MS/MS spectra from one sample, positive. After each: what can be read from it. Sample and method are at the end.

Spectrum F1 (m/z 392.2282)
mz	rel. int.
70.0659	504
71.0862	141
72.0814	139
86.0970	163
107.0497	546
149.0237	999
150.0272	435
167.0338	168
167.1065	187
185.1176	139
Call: Best ion formula, uncertain: C18H34NO8+. This spectrum alone may not be enough to confirm it. Retention time: 7.0 min.
Fragment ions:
  185.1176 = C10H17O3+
  167.0338 = C8H7O4+
  149.0237 = C8H5O3+
  107.0497 = C7H7O+
  71.0862 = C5H11+

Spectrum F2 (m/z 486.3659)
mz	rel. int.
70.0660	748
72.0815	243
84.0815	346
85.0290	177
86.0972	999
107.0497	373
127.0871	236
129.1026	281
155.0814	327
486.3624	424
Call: Likely formula C24H47N5O5 ([M+H]+, ion C24H48N5O5+). A better scan would help confirm this. Retention time: 6.8 min.
Fragment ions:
  486.3624 = C24H48N5O5+ precursor
  129.1026 = C6H13N2O+
  127.0871 = C6H11N2O+
  107.0497 = C7H7O+
  86.0972 = C5H12N+
  85.0290 = C4H5O2+
  84.0815 = C5H10N+
  72.0815 = C4H10N+
  70.0660 = C4H8N+

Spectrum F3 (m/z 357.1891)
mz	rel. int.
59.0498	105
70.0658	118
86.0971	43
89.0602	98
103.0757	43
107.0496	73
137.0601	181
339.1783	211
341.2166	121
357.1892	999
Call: By mass alone: 107.0496 C7H7O+, 103.0757 C5H11O2+, 89.0602 C4H9O2+, 86.0971 C5H12N+, 70.0658 C4H8N+, 59.0498 C3H7O+. Retention time: 8.2 min.

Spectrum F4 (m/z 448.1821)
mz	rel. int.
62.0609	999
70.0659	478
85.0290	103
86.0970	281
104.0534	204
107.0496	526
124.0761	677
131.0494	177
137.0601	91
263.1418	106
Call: Best ion formula, uncertain: C19H30NO11+. Retention time: 7.8 min.
Fragment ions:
  137.0601 = C8H9O2+
  131.0494 = C9H7O+
  124.0761 = C7H10NO+
  107.0496 = C7H7O+
  86.0970 = C5H12N+
  85.0290 = C4H5O2+
  70.0659 = C4H8N+
  62.0609 = C2H8NO+

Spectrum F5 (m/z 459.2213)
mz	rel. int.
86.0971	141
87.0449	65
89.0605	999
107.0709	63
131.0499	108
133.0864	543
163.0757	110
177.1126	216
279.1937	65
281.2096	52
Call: By mass alone: 133.0864 C6H13O3+, 107.0709 C4H11O3+, 89.0605 C4H9O2+, 87.0449 C4H7O2+, 86.0971 C5H12N+. Retention time: 8.4 min.

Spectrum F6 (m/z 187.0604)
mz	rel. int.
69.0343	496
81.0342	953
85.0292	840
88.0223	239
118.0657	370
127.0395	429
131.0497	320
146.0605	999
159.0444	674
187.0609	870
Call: Ion formula C8H11O5+; adduct and structure open. A better scan would help confirm this. Retention time: 7.5 min.

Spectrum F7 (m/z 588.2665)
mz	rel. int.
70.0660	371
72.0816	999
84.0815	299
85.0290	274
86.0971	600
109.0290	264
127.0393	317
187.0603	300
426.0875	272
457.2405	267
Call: By mass alone: 127.0393 C6H7O3+, 109.0290 C6H5O2+, 86.0971 C5H12N+, 85.0290 C4H5O2+, 84.0815 C5H10N+, 72.0816 C4H10N+, 70.0660 C4H8N+. Retention time: 7.7 min.

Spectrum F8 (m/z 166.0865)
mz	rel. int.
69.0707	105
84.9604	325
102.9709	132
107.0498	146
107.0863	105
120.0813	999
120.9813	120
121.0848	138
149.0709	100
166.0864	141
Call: Likely formula C9H11NO2 ([M+H]+, ion C9H12NO2+). Retention time: 7.8 min.
Fragment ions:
  166.0864 = C9H12NO2+ precursor
  120.0813 = C8H10N+
  107.0863 = C8H11+
  107.0498 = C7H7O+
  69.0707 = C5H9+
Possible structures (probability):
  Phenylalanine, NC(Cc1ccccc1)C(=O)O as [M+H]+, p=10%
  Cinnamic acid, O=C(O)C=Cc1ccccc1 as [M+NH4]+, p=10%
  other, p=80%

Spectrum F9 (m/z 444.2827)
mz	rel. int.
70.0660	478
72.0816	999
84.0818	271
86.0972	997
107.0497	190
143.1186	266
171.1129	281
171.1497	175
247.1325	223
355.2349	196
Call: Best ion formula, uncertain: C20H38N5O6+. Retention time: 6.8 min.
Fragment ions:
  355.2349 = C17H31N4O4+
  171.1497 = C9H19N2O+
  171.1129 = C8H15N2O2+
  143.1186 = C7H15N2O+
  107.0497 = C7H7O+
  86.0972 = C5H12N+
  84.0818 = C5H10N+
  72.0816 = C4H10N+
  70.0660 = C4H8N+
Possible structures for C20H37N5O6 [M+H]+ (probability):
  CCC(C)C(NC(=O)C(NC(=O)C(N)C(C)C)C(C)C)C(=O)NC(CC(N)=O)C(=O)O, p=15%
  CCC(C)C(NC(=O)C(C)NC(=O)C(N)C(C)C)C(=O)NC(C)C(=O)NC(C)C(=O)O (in silico), p=3%
  other, p=82%

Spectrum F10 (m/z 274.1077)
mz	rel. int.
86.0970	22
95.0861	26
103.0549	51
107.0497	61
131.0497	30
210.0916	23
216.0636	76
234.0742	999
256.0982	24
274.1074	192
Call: By mass alone: 107.0497 C7H7O+, 103.0549 C8H7+. Retention time: 7.0 min.

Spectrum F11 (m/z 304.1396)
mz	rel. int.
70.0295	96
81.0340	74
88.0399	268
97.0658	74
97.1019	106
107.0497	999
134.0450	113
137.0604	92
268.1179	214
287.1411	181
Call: Likely formula C13H21NO7 ([M+H]+, ion C13H22NO7+). Retention time: 8.4 min.
Fragment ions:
  137.0604 = C8H9O2+
  134.0450 = C4H8NO4+
  107.0497 = C7H7O+
  97.1019 = C7H13+
  97.0658 = C6H9O+
  88.0399 = C3H6NO2+
  81.0340 = C5H5O+
  70.0295 = C3H4NO+
Possible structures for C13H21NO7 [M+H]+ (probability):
  O=C(O)CCCCCCCC(=O)NC(CC(=O)O)C(=O)O (in silico), p=19%
  other, p=81%

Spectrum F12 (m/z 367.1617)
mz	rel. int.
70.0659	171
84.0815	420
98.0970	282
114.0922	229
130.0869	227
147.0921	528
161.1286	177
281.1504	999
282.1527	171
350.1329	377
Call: Likely formula C16H22N4O6 ([M+H]+, ion C16H23N4O6+). A better scan would help confirm this. Retention time: 7.0 min.
Fragment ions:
  281.1504 = C14H21N2O4+
  161.1286 = C7H17N2O2+
  147.0921 = C9H11N2+
  130.0869 = C6H12NO2+
  114.0922 = C6H12NO+
  98.0970 = C6H12N+
  84.0815 = C5H10N+
  70.0659 = C4H8N+

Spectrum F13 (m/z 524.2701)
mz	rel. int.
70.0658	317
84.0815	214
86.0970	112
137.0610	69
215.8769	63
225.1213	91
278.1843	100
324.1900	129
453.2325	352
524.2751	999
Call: By mass alone: 86.0970 C5H12N+, 84.0815 C5H10N+, 70.0658 C4H8N+. Retention time: 6.9 min.

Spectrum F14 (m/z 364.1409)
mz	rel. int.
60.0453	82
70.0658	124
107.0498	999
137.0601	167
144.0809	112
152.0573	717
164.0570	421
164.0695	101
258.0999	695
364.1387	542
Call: Tentative formulas, best first: C19H26NO2S2+ 0.37. By mass alone: 107.0498 C7H7O+, 70.0658 C4H8N+. Retention time: 8.3 min.

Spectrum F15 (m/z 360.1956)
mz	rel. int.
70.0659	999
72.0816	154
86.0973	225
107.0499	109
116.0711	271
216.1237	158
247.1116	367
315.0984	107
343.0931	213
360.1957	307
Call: Likely formula C16H29N3O4S ([M+H]+, ion C16H30N3O4S+). Retention time: 7.7 min.
Fragment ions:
  360.1957 = C16H30N3O4S+ precursor
  247.1116 = C10H19N2O3S+
  216.1237 = C10H18NO4+
  116.0711 = C5H10NO2+
  107.0499 = C7H7O+
  86.0973 = C5H12N+
  72.0816 = C4H10N+
  70.0659 = C4H8N+

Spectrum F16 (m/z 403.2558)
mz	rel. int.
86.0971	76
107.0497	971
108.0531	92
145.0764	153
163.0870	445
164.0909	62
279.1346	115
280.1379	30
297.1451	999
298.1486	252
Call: By mass alone: 163.0870 C9H11N2O+, 145.0764 C9H9N2+, 107.0497 C7H7O+, 86.0971 C5H12N+. Retention time: 6.8 min.

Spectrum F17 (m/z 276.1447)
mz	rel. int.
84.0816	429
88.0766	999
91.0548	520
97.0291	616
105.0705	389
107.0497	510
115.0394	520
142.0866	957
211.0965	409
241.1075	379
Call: Best ion formula, uncertain: C12H22NO6+. Retention time: 8.2 min.
Fragment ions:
  241.1075 = C12H17O5+
  115.0394 = C5H7O3+
  107.0497 = C7H7O+
  105.0705 = C8H9+
  97.0291 = C5H5O2+
  91.0548 = C7H7+

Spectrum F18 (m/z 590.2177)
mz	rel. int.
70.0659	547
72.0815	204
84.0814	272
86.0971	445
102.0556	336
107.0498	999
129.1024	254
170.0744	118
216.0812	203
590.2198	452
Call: Tentative formulas, best first: C28H36N3O9S+ 0.13. By mass alone: 107.0498 C7H7O+, 102.0556 C4H8NO2+, 86.0971 C5H12N+, 84.0814 C5H10N+, 72.0815 C4H10N+, 70.0659 C4H8N+. Retention time: 6.8 min.

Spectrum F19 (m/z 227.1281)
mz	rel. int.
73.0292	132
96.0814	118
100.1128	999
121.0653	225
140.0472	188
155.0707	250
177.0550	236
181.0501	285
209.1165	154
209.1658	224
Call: Likely formula C12H18O4 ([M+H]+, ion C12H19O4+). Some main peaks are unassigned, so the spectrum may be mixed. Retention time: 7.0 min.

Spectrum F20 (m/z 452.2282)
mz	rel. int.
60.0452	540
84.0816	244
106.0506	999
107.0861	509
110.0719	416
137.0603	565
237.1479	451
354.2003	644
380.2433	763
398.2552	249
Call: By mass alone: 137.0603 C8H9O2+, 110.0719 C5H8N3+, 107.0861 C8H11+, 106.0506 C3H8NO3+, 84.0816 C5H10N+. Retention time: 8.2 min.

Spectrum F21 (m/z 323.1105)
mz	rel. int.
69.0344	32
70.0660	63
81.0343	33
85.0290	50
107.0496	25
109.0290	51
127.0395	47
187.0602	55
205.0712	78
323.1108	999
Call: By mass alone: 127.0395 C6H7O3+, 109.0290 C6H5O2+, 107.0496 C7H7O+, 85.0290 C4H5O2+, 81.0343 C5H5O+, 70.0660 C4H8N+, 69.0344 C4H5O+. Retention time: 7.3 min.

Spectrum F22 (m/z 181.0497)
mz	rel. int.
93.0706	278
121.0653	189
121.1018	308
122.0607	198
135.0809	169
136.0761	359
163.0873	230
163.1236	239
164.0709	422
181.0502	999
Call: Best ion formula, uncertain: C9H9O4+. May be an in-source fragment. Retention time: 7.4 min.

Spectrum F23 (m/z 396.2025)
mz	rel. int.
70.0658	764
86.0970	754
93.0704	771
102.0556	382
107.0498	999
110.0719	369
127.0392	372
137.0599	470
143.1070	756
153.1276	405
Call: Best ion formula, uncertain: C20H30NO7+. A better scan would help confirm this. Retention time: 6.7 min.
Fragment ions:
  153.1276 = C10H17O+
  143.1070 = C8H15O2+
  137.0599 = C8H9O2+
  127.0392 = C6H7O3+
  107.0498 = C7H7O+
  102.0556 = C4H8NO2+
  93.0704 = C7H9+
  86.0970 = C5H12N+
  70.0658 = C4H8N+

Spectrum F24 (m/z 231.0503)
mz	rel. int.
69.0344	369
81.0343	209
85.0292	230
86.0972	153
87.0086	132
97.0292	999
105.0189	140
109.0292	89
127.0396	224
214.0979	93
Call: By mass alone: 127.0396 C6H7O3+, 109.0292 C6H5O2+, 105.0189 C3H5O4+, 97.0292 C5H5O2+, 85.0292 C4H5O2+, 81.0343 C5H5O+. Retention time: 8.3 min.

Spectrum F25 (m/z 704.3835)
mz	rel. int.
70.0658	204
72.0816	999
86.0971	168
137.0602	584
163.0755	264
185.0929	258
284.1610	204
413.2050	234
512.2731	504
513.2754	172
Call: By mass alone: 86.0971 C5H12N+, 72.0816 C4H10N+, 70.0658 C4H8N+. Retention time: 7.9 min.

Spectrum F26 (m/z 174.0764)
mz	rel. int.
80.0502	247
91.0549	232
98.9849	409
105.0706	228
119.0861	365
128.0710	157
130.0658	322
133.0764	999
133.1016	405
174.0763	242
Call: Best ion formula, uncertain: C7H12NO4+. Some main peaks are unassigned, so the spectrum may be mixed. Retention time: 8.0 min.

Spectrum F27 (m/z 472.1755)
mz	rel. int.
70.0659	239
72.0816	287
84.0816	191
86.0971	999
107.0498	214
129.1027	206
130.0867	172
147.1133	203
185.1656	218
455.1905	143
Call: Likely formula C20H29N3O8S ([M+H]+, ion C20H30N3O8S+). Likely class: Carboxylic acids and derivatives. A better scan would help confirm this. Retention time: 6.6 min.
Fragment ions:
  185.1656 = C10H21N2O+
  147.1133 = C6H15N2O2+
  130.0867 = C6H12NO2+
  129.1027 = C6H13N2O+
  107.0498 = C7H7O+
  86.0971 = C5H12N+
  84.0816 = C5H10N+
  72.0816 = C4H10N+
  70.0659 = C4H8N+

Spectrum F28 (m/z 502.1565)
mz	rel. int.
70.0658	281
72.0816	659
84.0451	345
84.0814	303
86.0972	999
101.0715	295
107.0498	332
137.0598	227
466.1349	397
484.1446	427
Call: Likely formula C21H27NO13 ([M+H]+, ion C21H28NO13+). Retention time: 7.1 min.
Fragment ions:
  137.0598 = C8H9O2+
  107.0498 = C7H7O+
  86.0972 = C5H12N+
  84.0814 = C5H10N+
  84.0451 = C4H6NO+
  72.0816 = C4H10N+
  70.0658 = C4H8N+

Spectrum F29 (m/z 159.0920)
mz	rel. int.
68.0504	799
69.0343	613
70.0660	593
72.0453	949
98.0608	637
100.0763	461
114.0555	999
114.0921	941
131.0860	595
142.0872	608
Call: Best ion formula, uncertain: C10H11N2+. May be an in-source fragment. Some main peaks are unassigned, so the spectrum may be mixed. Retention time: 8.4 min.

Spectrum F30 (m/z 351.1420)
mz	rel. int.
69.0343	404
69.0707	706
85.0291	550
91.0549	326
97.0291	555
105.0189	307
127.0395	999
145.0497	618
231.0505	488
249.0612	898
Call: Likely formula C16H24O7 ([M+Na]+, ion C16H24NaO7+). Retention time: 7.7 min.
Fragment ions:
  231.0505 = C9H11O7+
  145.0497 = C6H9O4+
  127.0395 = C6H7O3+
  105.0189 = C3H5O4+
  97.0291 = C5H5O2+
  91.0549 = C7H7+
  85.0291 = C4H5O2+
  69.0707 = C5H9+
  69.0343 = C4H5O+

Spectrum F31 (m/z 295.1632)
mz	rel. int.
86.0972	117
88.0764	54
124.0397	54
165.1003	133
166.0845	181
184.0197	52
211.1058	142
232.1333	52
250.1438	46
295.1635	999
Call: Tentative formulas, best first: C13H24N2NaO4+ 0.16. By mass alone: 88.0764 C4H10NO+, 86.0972 C5H12N+. Retention time: 7.6 min.

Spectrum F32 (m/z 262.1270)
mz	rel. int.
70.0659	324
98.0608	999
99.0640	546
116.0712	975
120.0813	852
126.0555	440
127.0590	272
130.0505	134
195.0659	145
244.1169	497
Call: Tentative formulas, best first: C9H21NNaO6+ 0.08. Neutral losses: H2O to 244.1169. By mass alone: 120.0813 C8H10N+, 98.0608 C5H8NO+, 70.0659 C4H8N+. Retention time: 7.0 min.

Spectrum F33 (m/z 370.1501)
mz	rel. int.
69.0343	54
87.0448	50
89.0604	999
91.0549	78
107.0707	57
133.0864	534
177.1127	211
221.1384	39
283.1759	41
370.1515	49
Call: Best ion formula, uncertain: C17H24NO8+. Retention time: 7.3 min.
Fragment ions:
  370.1515 = C17H24NO8+ precursor
  177.1127 = C8H17O4+
  133.0864 = C6H13O3+
  107.0707 = C4H11O3+
  91.0549 = C7H7+
  89.0604 = C4H9O2+
  87.0448 = C4H7O2+
  69.0343 = C4H5O+

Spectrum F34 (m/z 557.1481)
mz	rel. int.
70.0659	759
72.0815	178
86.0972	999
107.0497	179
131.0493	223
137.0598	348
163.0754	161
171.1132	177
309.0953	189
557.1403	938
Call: By mass alone: 107.0497 C7H7O+, 86.0972 C5H12N+, 72.0815 C4H10N+, 70.0659 C4H8N+. Retention time: 7.5 min.

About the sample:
Organism or sample type: Cyrtopodium glutiniferum
Acquired on: Q Exactive Plus
Preparation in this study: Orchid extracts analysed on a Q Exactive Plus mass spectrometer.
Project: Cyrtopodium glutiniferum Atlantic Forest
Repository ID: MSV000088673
